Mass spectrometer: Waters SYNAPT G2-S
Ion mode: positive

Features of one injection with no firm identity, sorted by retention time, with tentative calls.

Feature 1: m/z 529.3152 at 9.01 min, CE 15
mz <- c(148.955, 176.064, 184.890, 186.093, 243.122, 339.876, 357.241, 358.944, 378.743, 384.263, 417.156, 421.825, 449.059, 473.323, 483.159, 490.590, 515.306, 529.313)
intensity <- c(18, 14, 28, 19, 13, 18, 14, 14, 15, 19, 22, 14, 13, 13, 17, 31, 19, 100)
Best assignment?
Best ion formula, uncertain: C29H46NaO7+. This ion alone may not settle the call. Much of the strong signal is not assigned to this ion. The spectrum may be mixed.

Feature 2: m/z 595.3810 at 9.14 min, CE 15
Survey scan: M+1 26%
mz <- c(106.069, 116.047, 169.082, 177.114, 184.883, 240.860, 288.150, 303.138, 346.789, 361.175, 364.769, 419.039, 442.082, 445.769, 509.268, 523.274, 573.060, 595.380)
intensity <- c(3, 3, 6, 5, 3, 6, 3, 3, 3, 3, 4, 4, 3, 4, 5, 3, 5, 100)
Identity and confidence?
Best ion formula, uncertain: C31H56NaO9+. This ion alone may not settle the call.

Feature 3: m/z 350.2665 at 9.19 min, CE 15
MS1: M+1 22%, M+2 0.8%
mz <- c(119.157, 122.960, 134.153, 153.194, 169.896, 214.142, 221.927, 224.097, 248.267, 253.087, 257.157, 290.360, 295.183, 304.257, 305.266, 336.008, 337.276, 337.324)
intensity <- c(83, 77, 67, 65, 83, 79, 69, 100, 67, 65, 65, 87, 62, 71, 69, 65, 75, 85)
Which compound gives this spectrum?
Best ion formula, uncertain: C19H37NNaO3+. This ion alone may not settle the call. Much of the strong signal is not assigned to this ion.

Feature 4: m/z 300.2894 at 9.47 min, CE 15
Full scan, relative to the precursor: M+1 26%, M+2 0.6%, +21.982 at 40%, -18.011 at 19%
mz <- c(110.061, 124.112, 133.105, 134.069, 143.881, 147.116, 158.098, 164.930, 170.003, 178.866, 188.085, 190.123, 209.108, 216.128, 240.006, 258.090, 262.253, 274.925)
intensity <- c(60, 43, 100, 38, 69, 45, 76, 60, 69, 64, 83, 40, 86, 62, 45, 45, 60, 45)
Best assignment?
Best ion formula, uncertain: C18H38NO2+. Much of the strong signal is not assigned to this ion.

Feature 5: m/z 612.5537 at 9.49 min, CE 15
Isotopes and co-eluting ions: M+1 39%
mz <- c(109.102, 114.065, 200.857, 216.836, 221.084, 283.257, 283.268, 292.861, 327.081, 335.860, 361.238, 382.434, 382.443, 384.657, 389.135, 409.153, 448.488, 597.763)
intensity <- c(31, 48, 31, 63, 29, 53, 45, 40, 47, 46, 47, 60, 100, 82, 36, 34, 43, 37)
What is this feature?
Fragments with one fitting formula: 114.065 C4H8N3O+, 109.102 C8H13+. No formula scored well. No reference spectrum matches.

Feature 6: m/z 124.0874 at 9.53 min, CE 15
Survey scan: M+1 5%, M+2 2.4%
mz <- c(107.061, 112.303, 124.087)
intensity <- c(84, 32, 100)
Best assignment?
The ion is C6H10N3+. This scan alone may not settle the call.
Annotated peaks: 107.061 = C6H7N2+ loss of NH3; 124.087 = precursor
Possible structures for C6H9N3 [M+H]+ (probability): benzene-1,3,5-triamine, Nc1cc(N)cc(N)c1, p=0.20; benzene-1,2,4-triamine, Nc1ccc(N)c(N)c1, p=0.13; 1,2,3,4-tetrahydrocyclopenta[c]pyrazol-4-amine, NC1C=CC2=C1CNN2, p=0.03; other, p=0.64

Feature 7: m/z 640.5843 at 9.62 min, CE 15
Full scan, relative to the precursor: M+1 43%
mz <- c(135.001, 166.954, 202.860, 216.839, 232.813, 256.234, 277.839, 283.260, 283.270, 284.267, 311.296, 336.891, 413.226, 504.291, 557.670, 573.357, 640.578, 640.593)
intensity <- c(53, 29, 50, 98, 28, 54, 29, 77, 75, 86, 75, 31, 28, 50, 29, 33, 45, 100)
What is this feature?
Best ion formula, uncertain: C39H78NO5+. This scan alone may not settle the call. Much of the strong signal is not assigned to this ion.

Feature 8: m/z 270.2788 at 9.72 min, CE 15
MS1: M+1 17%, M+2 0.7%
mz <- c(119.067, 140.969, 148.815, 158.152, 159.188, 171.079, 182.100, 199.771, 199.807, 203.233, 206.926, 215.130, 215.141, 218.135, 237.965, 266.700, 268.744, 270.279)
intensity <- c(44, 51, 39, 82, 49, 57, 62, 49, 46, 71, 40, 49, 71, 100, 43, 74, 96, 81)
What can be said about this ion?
The ion is C17H36NO+. This scan alone may not settle the call. Much of the strong signal is not assigned to this ion.

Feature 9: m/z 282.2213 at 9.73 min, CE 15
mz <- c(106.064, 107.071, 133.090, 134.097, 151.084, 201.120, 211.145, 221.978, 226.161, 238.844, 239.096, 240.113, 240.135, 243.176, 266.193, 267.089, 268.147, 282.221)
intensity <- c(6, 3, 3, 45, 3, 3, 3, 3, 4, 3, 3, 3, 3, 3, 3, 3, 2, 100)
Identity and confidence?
[M+H]+ of C20H27N, probably DBDPA, CC(C)(C)c1ccc(Nc2ccc(C(C)(C)C)cc2)cc1. Class: Benzene and substituted derivatives. The spectrum may be mixed.
Annotated peaks: 134.097 = C9H12N+; 226.161 = C16H20N+ loss of C4H8; 266.193 = C19H24N+ loss of CH4; 282.221 = precursor
Possible structures for C20H27N [M+H]+ (probability): DBDPA, CC(C)(C)c1ccc(Nc2ccc(C(C)(C)C)cc2)cc1, p=0.81; other, p=0.19

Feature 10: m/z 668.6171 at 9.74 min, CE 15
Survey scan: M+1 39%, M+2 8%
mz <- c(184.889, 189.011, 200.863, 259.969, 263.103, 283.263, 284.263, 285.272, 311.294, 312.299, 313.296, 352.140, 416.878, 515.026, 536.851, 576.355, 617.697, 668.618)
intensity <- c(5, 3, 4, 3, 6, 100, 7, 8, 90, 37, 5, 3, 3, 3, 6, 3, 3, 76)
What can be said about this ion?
Best ion formula, uncertain: C41H82NO5+.
Annotated peaks: 283.263 = C18H35O2+; 311.294 = C20H39O2+; 668.618 = precursor

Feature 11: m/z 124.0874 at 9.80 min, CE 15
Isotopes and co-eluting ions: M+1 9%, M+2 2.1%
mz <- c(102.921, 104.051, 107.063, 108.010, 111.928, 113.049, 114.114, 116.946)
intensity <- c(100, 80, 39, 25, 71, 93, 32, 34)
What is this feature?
The ion is C6H10N3+. This scan alone may not settle the call. Much of the strong signal is not assigned to this ion.

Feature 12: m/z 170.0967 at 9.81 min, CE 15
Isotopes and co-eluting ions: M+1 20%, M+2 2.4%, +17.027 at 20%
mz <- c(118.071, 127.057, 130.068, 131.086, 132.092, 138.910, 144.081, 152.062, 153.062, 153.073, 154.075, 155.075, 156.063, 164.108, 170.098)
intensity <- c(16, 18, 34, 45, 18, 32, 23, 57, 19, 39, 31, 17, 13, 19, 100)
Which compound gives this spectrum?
The ion is C12H12N+.

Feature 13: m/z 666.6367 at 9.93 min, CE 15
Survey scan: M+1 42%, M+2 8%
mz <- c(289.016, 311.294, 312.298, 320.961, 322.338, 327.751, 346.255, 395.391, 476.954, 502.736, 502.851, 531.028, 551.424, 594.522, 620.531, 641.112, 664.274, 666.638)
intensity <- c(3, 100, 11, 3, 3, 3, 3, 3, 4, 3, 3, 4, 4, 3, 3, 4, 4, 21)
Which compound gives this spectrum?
Ranked ion formulas (unconfirmed): C42H84NO4+, score 0.30. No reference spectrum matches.

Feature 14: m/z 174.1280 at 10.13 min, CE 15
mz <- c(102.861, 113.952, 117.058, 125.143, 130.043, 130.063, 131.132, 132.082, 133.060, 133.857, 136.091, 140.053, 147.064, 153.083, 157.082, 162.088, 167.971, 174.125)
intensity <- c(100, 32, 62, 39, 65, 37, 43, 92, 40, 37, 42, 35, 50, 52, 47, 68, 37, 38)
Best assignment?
Best ion formula, uncertain: C12H16N+. Much of the strong signal is not assigned to this ion. The spectrum may be mixed.

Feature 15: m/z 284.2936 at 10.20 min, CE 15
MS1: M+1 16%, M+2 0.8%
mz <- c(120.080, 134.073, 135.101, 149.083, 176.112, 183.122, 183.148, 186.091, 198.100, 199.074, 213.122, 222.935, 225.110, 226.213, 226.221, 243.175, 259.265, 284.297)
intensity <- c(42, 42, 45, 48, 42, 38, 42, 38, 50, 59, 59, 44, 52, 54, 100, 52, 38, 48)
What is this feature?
Best ion formula, uncertain: C18H38NO+. This scan alone may not settle the call. Much of the strong signal is not assigned to this ion.
